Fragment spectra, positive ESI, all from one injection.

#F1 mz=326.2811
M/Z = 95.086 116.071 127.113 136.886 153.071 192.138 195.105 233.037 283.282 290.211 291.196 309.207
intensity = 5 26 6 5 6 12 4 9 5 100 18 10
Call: By mass alone: 127.113 C8H15O+, 116.071 C5H10NO2+. No confident formula. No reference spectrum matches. It comes off at 286 s.

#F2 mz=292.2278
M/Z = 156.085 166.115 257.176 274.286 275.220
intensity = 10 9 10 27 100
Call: Best ion formula, uncertain: C18H30NO2+. Some main peaks are unassigned, so the spectrum may be mixed. It comes off at 283 s.

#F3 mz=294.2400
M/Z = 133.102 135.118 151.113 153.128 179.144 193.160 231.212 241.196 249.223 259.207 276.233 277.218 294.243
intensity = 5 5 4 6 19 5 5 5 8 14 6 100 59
assignment = [C10H13+] [C10H15+] [C10H15O+] [C10H17O+] [C12H19O+] [C13H21O+] [C17H27+ loss of CH5NO2] [C18H25+ loss of 2 H2O + NH3] [C17H29O+ loss of CH3NO] [C18H27O+ loss of H2O + NH3] [C18H30NO+ loss of H2O] [C18H29O2+ loss of NH3] [C18H32NO2+ (precursor)]
Call: Best ion formula, uncertain: C18H32NO2+. Confidence 0.80. It comes off at 280 s.

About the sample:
MS platform: LTQ Velos ETD
Study design: Cerebrospinal fluid from patients with undiagnosed diseases, their relatives and a reference population of people with no known metabolic disease was analysed by lipidomics and metabolomics. Each patient is compared against the reference population to find outlying metabolites and lipids.
Run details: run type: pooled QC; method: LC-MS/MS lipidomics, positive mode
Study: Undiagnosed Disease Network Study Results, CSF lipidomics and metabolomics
